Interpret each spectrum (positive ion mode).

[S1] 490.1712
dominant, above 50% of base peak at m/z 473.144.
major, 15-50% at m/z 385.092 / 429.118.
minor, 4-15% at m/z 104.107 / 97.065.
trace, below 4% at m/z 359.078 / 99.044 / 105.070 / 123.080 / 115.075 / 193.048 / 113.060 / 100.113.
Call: C24H28NO10+; most likely C24H24O10 as [M+NH4]+. No structure assigned. It comes off at 451 s.
Peaks:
97.065 C6H9O+
385.092 C20H17O8+
429.118 C22H21O9+ loss of C2H7NO
473.144 C24H25O10+ loss of NH3
Structure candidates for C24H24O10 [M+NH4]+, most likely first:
O=C1OCCOCCOC(=O)c2ccc(cc2)C(=O)OCCOCCOC(=O)c2ccc1cc2 (0.13)
O=C1OCCOCCOCCOC(=O)c2ccc(cc2)C(=O)OCCOC(=O)c2ccc1cc2 (in silico) (0.03)
none of these (0.84)

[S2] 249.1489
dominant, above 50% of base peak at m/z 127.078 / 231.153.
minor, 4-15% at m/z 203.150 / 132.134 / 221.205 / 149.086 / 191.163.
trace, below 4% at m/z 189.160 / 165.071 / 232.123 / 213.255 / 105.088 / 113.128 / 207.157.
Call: The ion is C15H21O3+. This scan alone may not settle the call. Some main peaks are unassigned, so the spectrum may be mixed. It comes off at 479 s.

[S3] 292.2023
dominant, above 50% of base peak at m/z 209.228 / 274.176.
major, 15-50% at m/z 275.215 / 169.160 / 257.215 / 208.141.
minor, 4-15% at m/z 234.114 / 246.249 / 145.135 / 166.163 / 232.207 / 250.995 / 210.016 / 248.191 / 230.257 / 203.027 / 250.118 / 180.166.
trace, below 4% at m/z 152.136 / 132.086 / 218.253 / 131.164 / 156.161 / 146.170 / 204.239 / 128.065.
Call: By mass alone: 169.160 C11H21O+, 145.135 C7H17N2O+. Formula: undetermined. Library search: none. It comes off at 497 s.

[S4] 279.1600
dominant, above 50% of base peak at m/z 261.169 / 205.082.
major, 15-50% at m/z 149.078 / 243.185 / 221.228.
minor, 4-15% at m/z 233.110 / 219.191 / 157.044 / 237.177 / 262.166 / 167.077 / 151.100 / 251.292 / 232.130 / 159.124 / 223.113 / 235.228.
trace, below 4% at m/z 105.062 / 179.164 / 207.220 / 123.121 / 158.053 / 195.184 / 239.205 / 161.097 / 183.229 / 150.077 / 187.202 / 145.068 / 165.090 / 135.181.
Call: The ion is C16H23O4+. This scan alone may not settle the call. Some main peaks are unassigned, so the spectrum may be mixed. It comes off at 485 s.

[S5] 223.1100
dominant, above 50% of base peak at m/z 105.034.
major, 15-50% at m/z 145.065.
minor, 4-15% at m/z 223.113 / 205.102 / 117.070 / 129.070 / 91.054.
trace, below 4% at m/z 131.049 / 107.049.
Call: C16H15O+; most likely C16H14O as [M+H]+. No structure assigned. It comes off at 550 s.
Peaks:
91.054 C7H7+
105.034 C7H5O+
117.070 C9H9+
129.070 C10H9+ loss of C6H6O
145.065 C10H9O+ loss of C6H6
205.102 C16H13+ loss of H2O
223.113 C16H15O+ precursor
Structure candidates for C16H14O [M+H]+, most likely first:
Dypnone, CC(=CC(=O)c1ccccc1)c1ccccc1 (0.07)
3-(4-methylphenyl)-1-phenylprop-2-en-1-one, Cc1ccc(C=CC(=O)c2ccccc2)cc1 (0.07)
3-cyclohepta-1,3,6-trien-1-yl-1-phenylprop-2-en-1-one, O=C(C=CC1=CC=CCC=C1)c1ccccc1 (0.07)
3-cyclohepta-1,4,6-trien-1-yl-1-phenylprop-2-en-1-one, O=C(C=CC1=CCC=CC=C1)c1ccccc1 (0.03)
none of these (0.76)

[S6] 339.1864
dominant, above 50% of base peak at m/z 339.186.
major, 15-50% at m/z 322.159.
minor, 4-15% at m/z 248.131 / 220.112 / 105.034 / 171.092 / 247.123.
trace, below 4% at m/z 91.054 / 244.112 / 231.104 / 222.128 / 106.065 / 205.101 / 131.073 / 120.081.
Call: Neutral losses: NH3 to 322.159. Formula candidates: C24H23N2+ (score 0.64, explains 90%); C16H27N4O2S+ (score 0.21, explains 100%); C21H24FN2O+ (score 0.13, explains 100%). If right, neutral C24H22N2, [M+H]+. If C24H23N2+: main product ions: 322.159 C24H20N+, 247.123 C17H15N2+, 244.112 C18H14N+, 222.128 C16H16N+, 220.112 C16H14N+, 171.092 C11H11N2+, 91.054 C7H7+. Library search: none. It comes off at 554 s.

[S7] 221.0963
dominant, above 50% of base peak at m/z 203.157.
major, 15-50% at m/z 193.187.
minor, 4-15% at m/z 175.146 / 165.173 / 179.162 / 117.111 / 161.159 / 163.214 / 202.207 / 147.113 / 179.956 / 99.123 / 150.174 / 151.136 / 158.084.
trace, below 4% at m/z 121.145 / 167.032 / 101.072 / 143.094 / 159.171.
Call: Ion formula probably C16H13O+. This scan alone may not settle the call. Some main peaks are unassigned, so the spectrum may be mixed. It comes off at 586 s.

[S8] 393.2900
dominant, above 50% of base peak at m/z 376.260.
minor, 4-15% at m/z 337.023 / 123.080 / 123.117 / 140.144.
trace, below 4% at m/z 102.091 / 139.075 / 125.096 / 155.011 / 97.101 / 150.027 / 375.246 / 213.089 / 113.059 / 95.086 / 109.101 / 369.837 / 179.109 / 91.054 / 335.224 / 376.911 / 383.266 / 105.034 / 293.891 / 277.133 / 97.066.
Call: Ion formula probably C26H37N2O+. It comes off at 444 s.

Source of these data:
Organism: Homo sapiens
Instrument: LTQ Orbitrap Velos
Study design: Lipidomics of primary human airway epithelial cells infected with recombinant icMERS-CoV or mock-treated, sampled over a 0 to 48 h time course. The design compares infected with time-matched mock cells to define the host lipid response.
Treatment: icMERS-CoV infection
Time: 12 h
Extract: MPLEx chloroform/methanol, lipid phase
Material: primary human airway epithelial cells
Method: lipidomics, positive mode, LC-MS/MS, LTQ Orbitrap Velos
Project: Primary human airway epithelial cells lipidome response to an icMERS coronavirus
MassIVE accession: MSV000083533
